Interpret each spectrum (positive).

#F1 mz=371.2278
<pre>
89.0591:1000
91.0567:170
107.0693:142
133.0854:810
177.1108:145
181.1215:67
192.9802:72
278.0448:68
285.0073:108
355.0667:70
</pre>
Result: Tentative composition C16H35O9+. A better scan would help confirm this. RT = 15.3 min.
Peak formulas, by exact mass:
- 89.0591 C4H9O2+
- 107.0693 C4H11O3+
- 177.1108 C8H17O4+ loss of C8H18O5
- 181.1215 C11H17O2+ loss of C5H18O7

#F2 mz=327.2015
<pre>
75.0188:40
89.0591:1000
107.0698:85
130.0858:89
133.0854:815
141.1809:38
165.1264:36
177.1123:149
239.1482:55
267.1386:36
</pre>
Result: [M+H]+ of C14H30O8; probably heptaethylene glycol, OCCOCCOCCOCCOCCOCCOCCO or a near isomer. RT = 15.3 min.
Candidates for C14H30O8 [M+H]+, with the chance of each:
- heptaethylene glycol, OCCOCCOCCOCCOCCOCCOCCO: 0.43
- none of these: 0.57
Peak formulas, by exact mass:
- 89.0591 C4H9O2+
- 107.0698 C4H11O3+
- 239.1482 C10H23O6+ loss of C4H8O2

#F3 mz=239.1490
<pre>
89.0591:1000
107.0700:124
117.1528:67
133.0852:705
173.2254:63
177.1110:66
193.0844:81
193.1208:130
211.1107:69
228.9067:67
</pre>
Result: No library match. Formula candidates: C10H23O6+ (score 0.52, explains 44%). If right, neutral C10H22O6, [M+H]+. If C10H23O6+: main product ions: 177.1110 C8H17O4+, 107.0700 C4H11O3+, 89.0591 C4H9O2+. RT = 15.3 min

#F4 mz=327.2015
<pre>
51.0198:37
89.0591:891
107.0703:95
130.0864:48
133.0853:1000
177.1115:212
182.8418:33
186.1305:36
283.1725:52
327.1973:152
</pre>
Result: Tentatively heptaethylene glycol, OCCOCCOCCOCCOCCOCCOCCO (C14H30O8, [M+H]+). Likely class: Organooxygen compounds. RT = 15.5 min.
Candidates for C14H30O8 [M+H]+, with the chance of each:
- heptaethylene glycol, OCCOCCOCCOCCOCCOCCOCCO: 0.55
- none of these: 0.45
Peak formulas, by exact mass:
- 89.0591 C4H9O2+
- 107.0703 C4H11O3+
- 177.1115 C8H17O4+ loss of C6H14O4
- 283.1725 C12H27O7+ loss of C2H4O
- 327.1973 C14H31O8+ precursor

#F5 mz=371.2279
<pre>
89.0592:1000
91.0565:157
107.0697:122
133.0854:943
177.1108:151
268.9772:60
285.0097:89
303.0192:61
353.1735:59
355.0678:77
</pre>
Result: Tentative composition C16H35O9+. A better scan would help confirm this. RT = 15.5 min.
Peak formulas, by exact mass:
- 89.0592 C4H9O2+
- 107.0697 C4H11O3+
- 177.1108 C8H17O4+ loss of C8H18O5

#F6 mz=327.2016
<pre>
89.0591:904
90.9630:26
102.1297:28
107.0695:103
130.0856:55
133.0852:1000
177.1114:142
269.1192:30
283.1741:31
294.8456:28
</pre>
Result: Tentatively heptaethylene glycol, OCCOCCOCCOCCOCCOCCOCCO (C14H30O8, [M+H]+). Likely class: Organooxygen compounds. RT = 15.5 min.
Candidates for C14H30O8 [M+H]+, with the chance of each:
- heptaethylene glycol, OCCOCCOCCOCCOCCOCCOCCO: 0.55
- none of these: 0.45
Peak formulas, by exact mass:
- 89.0591 C4H9O2+
- 107.0695 C4H11O3+
- 177.1114 C8H17O4+ loss of C6H14O4

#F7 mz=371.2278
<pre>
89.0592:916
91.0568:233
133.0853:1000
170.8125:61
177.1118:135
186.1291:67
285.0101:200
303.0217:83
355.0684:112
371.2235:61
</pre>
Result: Tentative composition C16H35O9+. A better scan would help confirm this. RT = 15.5 min.
Peak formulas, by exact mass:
- 89.0592 C4H9O2+
- 177.1118 C8H17O4+ loss of C8H18O5
- 371.2235 C16H35O9+ precursor

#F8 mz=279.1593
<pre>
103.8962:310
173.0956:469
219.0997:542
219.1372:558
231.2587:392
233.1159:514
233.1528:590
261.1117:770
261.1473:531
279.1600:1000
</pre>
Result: The ion is C16H23O4+. RT = 15.5 min.
Candidates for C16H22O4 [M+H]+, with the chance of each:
- COC1=CC23C(=O)C(=O)C1(C)C(C)(C)C2CCC3(C)O: 0.11
- C=C1C(O)C2OC23CC2CC(C)(C(=O)OC)CC2C13C: 0.04
- none of these: 0.85
Peak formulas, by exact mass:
- 173.0956 C12H13O+ loss of C4H10O3
- 219.0997 C13H15O3+ loss of C3H8O
- 219.1372 C14H19O2+ loss of C2H4O2
- 233.1159 C14H17O3+ loss of C2H6O
- 233.1528 C15H21O2+ loss of CH2O2
- 261.1473 C16H21O3+ loss of H2O
- 279.1600 C16H23O4+ precursor

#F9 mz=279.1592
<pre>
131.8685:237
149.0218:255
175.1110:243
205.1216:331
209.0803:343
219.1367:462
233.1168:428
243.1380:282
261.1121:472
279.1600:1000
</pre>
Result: Tentative composition C16H23O4+. RT = 15.5 min

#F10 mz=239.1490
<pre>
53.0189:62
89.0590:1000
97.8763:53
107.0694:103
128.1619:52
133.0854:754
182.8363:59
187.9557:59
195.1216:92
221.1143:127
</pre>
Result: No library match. Formula candidates: C10H23O6+ (score 0.72, explains 58%). If right, neutral C10H22O6, [M+H]+. If C10H23O6+: assigned ions: 195.1216 C8H19O5+, 107.0694 C4H11O3+, 89.0590 C4H9O2+. RT = 15.6 min

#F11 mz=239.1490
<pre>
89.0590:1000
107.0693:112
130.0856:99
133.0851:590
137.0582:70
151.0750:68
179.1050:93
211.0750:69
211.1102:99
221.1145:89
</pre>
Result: Tentatively pentaethylene glycol, OCCOCCOCCOCCOCCO (C10H22O6, [M+H]+). Likely class: Organooxygen compounds. RT = 15.6 min.
Candidates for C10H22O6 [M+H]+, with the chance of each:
- pentaethylene glycol, OCCOCCOCCOCCOCCO: 0.52
- none of these: 0.48
Peak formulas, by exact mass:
- 89.0590 C4H9O2+ loss of C6H14O4
- 107.0693 C4H11O3+ loss of C6H12O3
- 137.0582 C8H9O2+ loss of C2H14O4
- 151.0750 C9H11O2+ loss of CH12O4

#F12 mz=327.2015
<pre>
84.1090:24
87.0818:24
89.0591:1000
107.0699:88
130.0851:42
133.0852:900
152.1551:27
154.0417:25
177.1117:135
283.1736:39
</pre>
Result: Tentatively heptaethylene glycol, OCCOCCOCCOCCOCCOCCOCCO (C14H30O8, [M+H]+). RT = 15.7 min.
Candidates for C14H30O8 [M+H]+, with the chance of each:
- heptaethylene glycol, OCCOCCOCCOCCOCCOCCOCCO: 0.55
- none of these: 0.45
Peak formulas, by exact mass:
- 89.0591 C4H9O2+
- 107.0699 C4H11O3+
- 177.1117 C8H17O4+ loss of C6H14O4

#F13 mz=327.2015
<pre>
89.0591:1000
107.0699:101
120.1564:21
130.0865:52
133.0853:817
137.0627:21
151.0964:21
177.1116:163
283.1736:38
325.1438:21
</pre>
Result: Tentatively heptaethylene glycol, OCCOCCOCCOCCOCCOCCOCCO (C14H30O8, [M+H]+). Likely class: Organooxygen compounds. RT = 15.7 min.
Candidates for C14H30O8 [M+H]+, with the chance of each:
- heptaethylene glycol, OCCOCCOCCOCCOCCOCCOCCO: 0.55
- none of these: 0.45
Peak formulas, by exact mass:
- 89.0591 C4H9O2+
- 107.0699 C4H11O3+
- 177.1116 C8H17O4+ loss of C6H14O4

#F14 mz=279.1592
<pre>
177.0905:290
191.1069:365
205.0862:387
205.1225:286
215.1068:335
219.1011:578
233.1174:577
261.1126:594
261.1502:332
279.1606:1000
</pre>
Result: The ion is C16H23O4+. A better scan would help confirm this. RT = 15.7 min

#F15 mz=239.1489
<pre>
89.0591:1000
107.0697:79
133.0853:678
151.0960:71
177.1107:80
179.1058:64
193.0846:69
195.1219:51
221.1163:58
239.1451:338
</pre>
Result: [M+H]+ of C10H22O6; probably pentaethylene glycol, OCCOCCOCCOCCOCCO or a near isomer. Likely class: Organooxygen compounds. RT = 15.8 min.
Candidates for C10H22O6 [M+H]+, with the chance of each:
- pentaethylene glycol, OCCOCCOCCOCCOCCO: 0.44
- none of these: 0.56
Peak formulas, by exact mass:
- 89.0591 C4H9O2+ loss of C6H14O4
- 107.0697 C4H11O3+ loss of C6H12O3
- 151.0960 C6H15O4+ loss of C4H8O2
- 177.1107 C8H17O4+ loss of C2H6O2
- 195.1219 C8H19O5+ loss of C2H4O
- 239.1451 C10H23O6+ precursor

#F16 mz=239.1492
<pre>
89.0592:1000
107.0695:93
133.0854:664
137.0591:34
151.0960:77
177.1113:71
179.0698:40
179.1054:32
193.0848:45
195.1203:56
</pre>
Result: [M+H]+ of C10H22O6; probably pentaethylene glycol, OCCOCCOCCOCCOCCO or a near isomer. Likely class: Organooxygen compounds. RT = 15.8 min.
Candidates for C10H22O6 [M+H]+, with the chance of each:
- pentaethylene glycol, OCCOCCOCCOCCOCCO: 0.44
- none of these: 0.56
Peak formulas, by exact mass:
- 89.0592 C4H9O2+ loss of C6H14O4
- 107.0695 C4H11O3+ loss of C6H12O3
- 151.0960 C6H15O4+ loss of C4H8O2
- 177.1113 C8H17O4+ loss of C2H6O2

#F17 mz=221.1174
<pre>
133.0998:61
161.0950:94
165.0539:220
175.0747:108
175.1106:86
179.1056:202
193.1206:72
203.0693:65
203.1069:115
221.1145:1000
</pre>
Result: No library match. Formula: undetermined. Neutral losses: H2O to 203.1069, C2H2O to 179.1056, C2H6O to 175.0747, C4H8 to 165.0539. RT = 15.8 min

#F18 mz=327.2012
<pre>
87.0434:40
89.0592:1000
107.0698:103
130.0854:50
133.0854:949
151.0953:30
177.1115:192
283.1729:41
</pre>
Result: Tentatively heptaethylene glycol, OCCOCCOCCOCCOCCOCCOCCO (C14H30O8, [M+H]+). Likely class: Organooxygen compounds. RT = 15.9 min.
Candidates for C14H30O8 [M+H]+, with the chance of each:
- heptaethylene glycol, OCCOCCOCCOCCOCCOCCOCCO: 0.56
- none of these: 0.44
Peak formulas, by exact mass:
- 89.0592 C4H9O2+
- 107.0698 C4H11O3+
- 177.1115 C8H17O4+ loss of C6H14O4
- 283.1729 C12H27O7+ loss of C2H4O

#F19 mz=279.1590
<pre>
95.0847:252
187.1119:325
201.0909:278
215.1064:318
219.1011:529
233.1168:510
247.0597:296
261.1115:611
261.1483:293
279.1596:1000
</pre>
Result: The ion is C16H23O4+. RT = 15.9 min.
Candidates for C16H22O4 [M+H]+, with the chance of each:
- ethyl 6-(2-ethoxyphenyl)-6-oxohexanoate, CCOC(=O)CCCCC(=O)c1ccccc1OCC: 0.16
- CC(C)c1cc2c(cc1CCCC(=O)O)OCCCO2: 0.04
- none of these: 0.80
Peak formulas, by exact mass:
- 95.0847 C7H11+ loss of C9H12O4
- 201.0909 C13H13O2+ loss of C3H10O2
- 215.1064 C14H15O2+ loss of C2H8O2
- 219.1011 C13H15O3+ loss of C3H8O
- 233.1168 C14H17O3+ loss of C2H6O
- 261.1483 C16H21O3+ loss of H2O
- 279.1596 C16H23O4+ precursor

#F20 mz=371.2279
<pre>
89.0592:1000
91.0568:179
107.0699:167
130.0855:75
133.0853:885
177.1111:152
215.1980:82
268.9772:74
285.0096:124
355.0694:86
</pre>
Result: The ion is C16H35O9+. A better scan would help confirm this. RT = 16.0 min.
Peak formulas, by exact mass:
- 89.0592 C4H9O2+
- 107.0699 C4H11O3+
- 177.1111 C8H17O4+ loss of C8H18O5

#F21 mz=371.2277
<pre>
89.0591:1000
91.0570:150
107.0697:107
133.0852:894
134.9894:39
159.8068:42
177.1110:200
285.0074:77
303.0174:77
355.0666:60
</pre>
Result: Tentative composition C16H35O9+. A better scan would help confirm this. RT = 16.0 min.
Peak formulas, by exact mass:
- 89.0591 C4H9O2+
- 107.0697 C4H11O3+
- 177.1110 C8H17O4+ loss of C8H18O5

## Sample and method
Source given for the study: environmental samples
Acquired on: LTQ Orbitrap Elite
This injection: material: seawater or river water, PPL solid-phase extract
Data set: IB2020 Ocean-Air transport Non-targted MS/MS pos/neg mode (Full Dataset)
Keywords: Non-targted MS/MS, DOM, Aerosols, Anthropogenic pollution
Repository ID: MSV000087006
